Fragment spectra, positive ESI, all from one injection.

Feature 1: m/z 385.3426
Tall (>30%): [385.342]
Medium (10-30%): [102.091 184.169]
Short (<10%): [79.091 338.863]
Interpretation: Likely formula C22H44N2O3 ([M+H]+, ion C22H45N2O3+). Observed at 191 s.
Structure candidates for C22H44N2O3 [M+H]+, most likely first: 0.27 CC1CN(CC(C)C(C)COCC(C)C(C)CN2CCOC(C)C2)CCO1; 0.73 none of these
Peak assignments: 385.342 = C22H45N2O3+ (precursor); 184.169 = C11H22NO+; 102.091 = C5H12NO+

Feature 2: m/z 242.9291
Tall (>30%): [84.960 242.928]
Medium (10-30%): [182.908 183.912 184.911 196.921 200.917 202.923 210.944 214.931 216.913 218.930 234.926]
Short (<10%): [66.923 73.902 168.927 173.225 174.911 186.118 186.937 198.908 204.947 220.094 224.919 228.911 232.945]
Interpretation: Reads as inorganic or metal-containing ion. Observed at 185 s.

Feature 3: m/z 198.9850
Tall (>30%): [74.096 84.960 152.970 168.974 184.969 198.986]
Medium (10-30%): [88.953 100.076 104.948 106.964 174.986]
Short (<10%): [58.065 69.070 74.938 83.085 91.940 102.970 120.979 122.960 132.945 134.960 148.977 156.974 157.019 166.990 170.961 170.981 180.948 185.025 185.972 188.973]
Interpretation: Reads as inorganic or metal-containing ion. Observed at 202 s.

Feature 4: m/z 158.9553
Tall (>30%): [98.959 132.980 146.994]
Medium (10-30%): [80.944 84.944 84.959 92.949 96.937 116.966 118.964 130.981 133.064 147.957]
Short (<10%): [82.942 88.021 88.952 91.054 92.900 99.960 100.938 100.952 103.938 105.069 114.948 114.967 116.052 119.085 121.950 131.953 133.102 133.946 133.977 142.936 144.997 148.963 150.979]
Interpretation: Reads as inorganic or metal-containing ion. Observed at 137 s.

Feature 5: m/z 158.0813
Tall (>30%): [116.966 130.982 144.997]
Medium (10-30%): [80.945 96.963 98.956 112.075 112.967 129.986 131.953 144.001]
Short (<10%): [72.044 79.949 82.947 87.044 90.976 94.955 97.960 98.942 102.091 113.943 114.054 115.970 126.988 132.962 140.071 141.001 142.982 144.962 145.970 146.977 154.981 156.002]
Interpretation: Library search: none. No formula scored well. Precursor loses CH2O2 to 112.075. Observed at 197 s.

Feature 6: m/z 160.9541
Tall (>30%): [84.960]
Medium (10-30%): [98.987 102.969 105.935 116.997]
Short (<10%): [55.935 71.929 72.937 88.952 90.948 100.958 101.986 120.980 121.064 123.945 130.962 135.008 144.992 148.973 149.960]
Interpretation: Reads as inorganic or metal-containing ion. Observed at 146 s.

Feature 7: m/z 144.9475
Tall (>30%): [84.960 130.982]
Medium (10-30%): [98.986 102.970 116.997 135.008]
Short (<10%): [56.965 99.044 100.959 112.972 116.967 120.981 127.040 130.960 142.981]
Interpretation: Reads as inorganic or metal-containing ion. Observed at 147 s.

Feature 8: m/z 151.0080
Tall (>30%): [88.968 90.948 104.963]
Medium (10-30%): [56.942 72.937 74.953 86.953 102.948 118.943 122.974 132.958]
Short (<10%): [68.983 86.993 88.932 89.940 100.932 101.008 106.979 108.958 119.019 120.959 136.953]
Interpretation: Reads as inorganic or metal-containing ion. Observed at 177 s.

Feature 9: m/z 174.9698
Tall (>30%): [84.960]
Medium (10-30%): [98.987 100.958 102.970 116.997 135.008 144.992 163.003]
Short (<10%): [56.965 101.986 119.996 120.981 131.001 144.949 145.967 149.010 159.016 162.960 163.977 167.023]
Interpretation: Reads as inorganic or metal-containing ion. Observed at 199 s.

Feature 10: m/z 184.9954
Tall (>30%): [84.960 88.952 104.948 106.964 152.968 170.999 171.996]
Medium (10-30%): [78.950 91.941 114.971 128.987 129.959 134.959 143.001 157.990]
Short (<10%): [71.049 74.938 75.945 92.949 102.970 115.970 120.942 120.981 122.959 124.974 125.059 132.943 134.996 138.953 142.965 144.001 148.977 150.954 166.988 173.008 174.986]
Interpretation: Reads as inorganic or metal-containing ion. Observed at 202 s.

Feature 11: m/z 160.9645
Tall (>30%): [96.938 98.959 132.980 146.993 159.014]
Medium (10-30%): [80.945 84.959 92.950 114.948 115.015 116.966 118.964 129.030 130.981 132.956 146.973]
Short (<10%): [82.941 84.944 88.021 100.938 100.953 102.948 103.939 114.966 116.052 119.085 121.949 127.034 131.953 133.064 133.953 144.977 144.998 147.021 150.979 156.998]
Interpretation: Reads as inorganic or metal-containing ion. Observed at 190 s.

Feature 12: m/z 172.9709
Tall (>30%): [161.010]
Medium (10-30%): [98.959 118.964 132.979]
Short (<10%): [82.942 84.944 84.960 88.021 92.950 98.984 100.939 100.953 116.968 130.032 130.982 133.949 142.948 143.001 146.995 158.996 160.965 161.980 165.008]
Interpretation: Reads as inorganic or metal-containing ion. Observed at 177 s.

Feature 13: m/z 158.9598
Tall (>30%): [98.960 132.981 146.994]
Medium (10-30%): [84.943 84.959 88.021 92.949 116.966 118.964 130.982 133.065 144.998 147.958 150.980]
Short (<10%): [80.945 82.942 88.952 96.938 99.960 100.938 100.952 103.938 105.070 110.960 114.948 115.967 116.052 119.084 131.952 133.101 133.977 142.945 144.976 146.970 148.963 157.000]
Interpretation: Reads as inorganic or metal-containing ion. Observed at 137 s.

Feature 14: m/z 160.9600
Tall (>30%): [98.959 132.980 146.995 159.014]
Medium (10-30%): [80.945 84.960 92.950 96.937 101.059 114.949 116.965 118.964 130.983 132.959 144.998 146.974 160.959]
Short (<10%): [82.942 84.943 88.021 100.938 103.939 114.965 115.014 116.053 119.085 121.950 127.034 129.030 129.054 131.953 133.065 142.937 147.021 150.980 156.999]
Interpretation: Reads as inorganic or metal-containing ion. Observed at 168 s.

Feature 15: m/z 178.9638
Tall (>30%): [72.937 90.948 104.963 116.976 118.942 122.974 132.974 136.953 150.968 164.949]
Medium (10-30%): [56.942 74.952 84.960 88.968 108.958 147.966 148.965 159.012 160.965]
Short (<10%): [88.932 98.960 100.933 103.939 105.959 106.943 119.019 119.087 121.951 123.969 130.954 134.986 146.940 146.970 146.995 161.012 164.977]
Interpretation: Reads as inorganic or metal-containing ion. Observed at 160 s.

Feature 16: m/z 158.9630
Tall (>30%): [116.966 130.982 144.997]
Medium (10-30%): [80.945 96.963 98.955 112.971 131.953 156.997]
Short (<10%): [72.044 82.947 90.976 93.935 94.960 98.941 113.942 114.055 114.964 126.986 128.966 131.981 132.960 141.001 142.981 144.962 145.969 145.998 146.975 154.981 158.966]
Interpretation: Reads as inorganic or metal-containing ion. Observed at 156 s.

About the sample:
Source: Mus musculus
Mass spectrometer: Q Exactive HF
Sample metadata: material: pancreatic islets
Title: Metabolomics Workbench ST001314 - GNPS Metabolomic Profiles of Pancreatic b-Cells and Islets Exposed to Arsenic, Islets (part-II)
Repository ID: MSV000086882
